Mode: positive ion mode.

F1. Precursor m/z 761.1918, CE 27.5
81.0343,2  91.0547,3  151.0390,50[C8H7O3+]
169.0131,18[C7H5O5+]  169.0495,4  287.0548,100[C15H11O6+]
288.0583,4  295.0804,5  313.0915,4
599.1385,6[C29H27O14+]
Annotation: Ion formula probably C35H37O19+. (p = 0.81).
Candidates for C35H36O19 [M+H]+, with the chance of each: 11% COc1cc(C(=O)OCC2(O)COC(OC3C(Oc4cc(O)c5c(=O)cc(-c6ccc(O)c(O)c6)oc5c4)OC(CO)C(O)C3O)C2O)cc(OC)c1O; 89% not listed

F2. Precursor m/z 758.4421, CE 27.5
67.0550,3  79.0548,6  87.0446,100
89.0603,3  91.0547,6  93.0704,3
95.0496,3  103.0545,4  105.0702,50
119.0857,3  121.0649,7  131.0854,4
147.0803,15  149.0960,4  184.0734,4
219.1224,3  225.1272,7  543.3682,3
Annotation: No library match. Candidate ion formulas, none certain: C49H60NO6+, score 0.34. By mass alone: 121.0649 C8H9O+, 105.0702 C8H9+, 91.0547 C7H7+, 87.0446 C4H7O2+, 79.0548 C6H7+.

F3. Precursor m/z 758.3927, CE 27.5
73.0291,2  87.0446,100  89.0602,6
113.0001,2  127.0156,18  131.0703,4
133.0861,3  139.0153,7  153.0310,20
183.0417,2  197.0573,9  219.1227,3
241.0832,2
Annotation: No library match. Candidate ion formulas, none certain: C35H61NNaO15+, score 0.30. By mass alone: 89.0602 C4H9O2+, 87.0446 C4H7O2+.

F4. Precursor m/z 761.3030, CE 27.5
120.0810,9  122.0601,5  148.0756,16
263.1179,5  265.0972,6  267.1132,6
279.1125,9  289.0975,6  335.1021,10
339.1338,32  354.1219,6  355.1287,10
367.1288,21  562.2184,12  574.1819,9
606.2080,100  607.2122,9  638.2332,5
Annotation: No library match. Formula: undetermined. By mass alone: 122.0601 C7H8NO+, 120.0810 C8H10N+.

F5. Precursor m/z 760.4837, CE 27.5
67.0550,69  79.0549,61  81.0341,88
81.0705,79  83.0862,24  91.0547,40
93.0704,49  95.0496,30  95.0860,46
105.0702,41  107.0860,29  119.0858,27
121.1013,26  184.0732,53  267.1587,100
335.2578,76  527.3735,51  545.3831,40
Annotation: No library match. Formula: undetermined. By mass alone: 121.1013 C9H13+, 119.0858 C9H11+, 107.0860 C8H11+, 105.0702 C8H9+, 95.0860 C7H11+, 95.0496 C6H7O+, 93.0704 C7H9+, 91.0547 C7H7+, 83.0862 C6H11+, 81.0705 C6H9+, 81.0341 C5H5O+, 79.0549 C6H7+.

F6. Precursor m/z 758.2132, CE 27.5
69.0343,43[C4H5O+]  81.0341,52[C5H5O+]  85.0290,46[C4H5O2+]
97.0289,28[C5H5O2+]  109.0287,41[C6H5O2+]  123.0442,24[C7H7O2+]
127.0391,58[C6H7O3+]  135.0441,20[C8H7O2+]  137.0233,19[C7H5O3+]
139.0389,100[C7H7O3+]  163.0389,32[C9H7O3+]  187.0600,31[C8H11O5+]
287.0549,53[C15H11O6+]  289.0704,52[C15H13O6+]  313.0703,19[C17H13O6+]
331.0809,19[C17H15O7+]  379.0810,19[C21H15O7+]  493.1334,14[C23H25O12+]
Annotation: Ion formula probably C32H40NO20+. (p = 0.63).

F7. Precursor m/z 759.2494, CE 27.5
89.0392,14[C7H5+]  91.0548,26[C7H7+]  105.0703,26[C8H9+]
115.0545,4[C9H7+]  117.0338,31[C8H5O+]  131.0493,4[C9H7O+]
145.0285,71[C9H5O2+]  149.0597,11[C9H9O2+]  163.0393,5[C9H7O3+]
177.0547,100[C10H9O3+]  189.0546,5[C11H9O3+]  201.0540,5[C12H9O3+]
219.0651,17[C12H11O4+]  295.0963,5[C18H15O4+]  325.1069,7[C19H17O5+]
339.1081,6[C16H19O8+]  349.1082,5[C21H17O5+]  483.1440,7
Annotation: Ion formula probably C37H43O17+. (p = 0.58).

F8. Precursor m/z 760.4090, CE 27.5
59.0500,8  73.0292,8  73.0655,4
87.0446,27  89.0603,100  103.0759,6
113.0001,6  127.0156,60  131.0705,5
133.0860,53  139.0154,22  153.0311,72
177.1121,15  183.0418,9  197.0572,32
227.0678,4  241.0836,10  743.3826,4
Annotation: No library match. Formula: undetermined. By mass alone: 133.0860 C6H13O3+, 131.0705 C6H11O3+, 103.0759 C5H11O2+, 89.0603 C4H9O2+, 87.0446 C4H7O2+.

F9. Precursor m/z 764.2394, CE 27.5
69.0343,7[C4H5O+]  78.0345,3  81.0341,7[C5H5O+]
85.0290,15[C4H5O2+]  87.0082,4[C3H3O3+]  96.0449,100
97.0289,4[C5H5O2+]  99.0445,2  105.0186,4
109.0288,8[C6H5O2+]  125.0235,2  127.0390,11[C6H7O3+]
145.0495,5[C6H9O4+]  159.0288,3  231.0499,3
259.0963,3  354.1334,23[C20H20NO5+]  516.1838,2
Annotation: Ion formula probably C35H42NO18+. (p = 0.51).

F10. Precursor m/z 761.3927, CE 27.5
61.0293,4[C2H5O2+]  69.0343,3[C4H5O+]  73.0290,4[C3H5O2+]
79.0549,3[C6H7+]  81.0342,5[C5H5O+]  81.0706,3[C6H9+]
85.0290,4[C4H5O2+]  91.0547,5[C7H7+]  93.0702,4[C7H9+]
97.0290,4[C5H5O2+]  105.0703,3[C8H9+]  121.1014,3[C9H13+]
149.0961,3[C10H13O+]  193.1223,3[C12H17O2+]  283.1516,6[C13H24NaO5+]
339.1786,3[C16H28NaO6+]  501.2306,28[C22H38NaO11+]  761.3925,100[C35H62NaO16+ precursor]
Annotation: Ion C35H62NaO16+, likely [M+Na]+ of C35H62O16; structure open. (p = 0.75).

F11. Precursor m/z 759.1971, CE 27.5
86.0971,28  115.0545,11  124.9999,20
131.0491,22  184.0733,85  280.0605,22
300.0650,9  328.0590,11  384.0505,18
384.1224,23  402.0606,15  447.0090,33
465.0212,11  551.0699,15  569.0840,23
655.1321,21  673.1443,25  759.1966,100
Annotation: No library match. Formula: undetermined. By mass alone: 115.0545 C9H7+, 86.0971 C5H12N+.

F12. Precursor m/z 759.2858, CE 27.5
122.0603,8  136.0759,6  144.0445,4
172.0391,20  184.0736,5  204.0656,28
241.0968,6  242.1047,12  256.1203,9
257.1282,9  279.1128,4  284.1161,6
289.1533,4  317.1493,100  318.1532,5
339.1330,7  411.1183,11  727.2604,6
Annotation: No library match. Formula: undetermined. By mass alone: 136.0759 C8H10NO+, 122.0603 C7H8NO+.

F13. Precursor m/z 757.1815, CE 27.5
69.0342,4  81.0341,7[C5H5O+]  85.0290,6[C4H5O2+]
109.0287,5[C6H5O2+]  127.0391,7[C6H7O3+]  137.0234,100[C7H5O3+]
139.0389,3  151.0389,3  179.0338,10[C9H7O4+]
203.0338,5[C11H7O4+]  287.0547,8[C15H11O6+]  305.0653,25[C15H13O7+]
329.0652,9[C17H13O7+]  347.0763,3  371.0761,4
395.0767,5[C21H15O8+]  473.1081,3  491.1178,4
Annotation: Ion C32H37O21+, likely [M+H]+ of C32H36O21; structure open. (p = 0.77).

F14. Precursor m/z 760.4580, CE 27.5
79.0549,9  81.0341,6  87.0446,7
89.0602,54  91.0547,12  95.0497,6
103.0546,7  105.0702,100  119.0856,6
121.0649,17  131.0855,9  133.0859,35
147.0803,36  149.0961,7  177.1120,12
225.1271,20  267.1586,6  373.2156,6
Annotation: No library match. Formula: undetermined. By mass alone: 149.0961 C10H13O+, 133.0859 C6H13O3+, 131.0855 C10H11+, 121.0649 C8H9O+, 119.0856 C9H11+, 105.0702 C8H9+, 103.0546 C8H7+, 95.0497 C6H7O+, 91.0547 C7H7+, 89.0602 C4H9O2+, 87.0446 C4H7O2+, 81.0341 C5H5O+, 79.0549 C6H7+.

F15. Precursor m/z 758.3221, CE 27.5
81.0341,5[C5H5O+]  85.0291,9[C4H5O2+]  107.0859,6[C8H11+]
127.0391,5[C6H7O3+]  149.0599,8[C9H9O2+]  165.0911,75[C10H13O2+]
191.1066,14[C12H15O2+]  205.1224,11[C13H17O2+]  225.1270,6[C16H17O+]
243.1380,7[C16H19O2+]  267.1742,7[C19H23O+]  271.0602,11[C15H11O5+]
272.0637,5  285.0768,4[C16H13O5+]  285.1847,37[C19H25O2+]
313.1798,7[C20H25O3+]  331.1902,100[C20H27O4+]  332.1938,4
Annotation: Ion formula probably C35H52NO17+. (p = 0.63).

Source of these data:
Source given for the study: Scutellaria barbata
Instrument: Q Exactive
Study: Reference metabolome of Scutellaria barbata, several tissues, redundant spectra removed
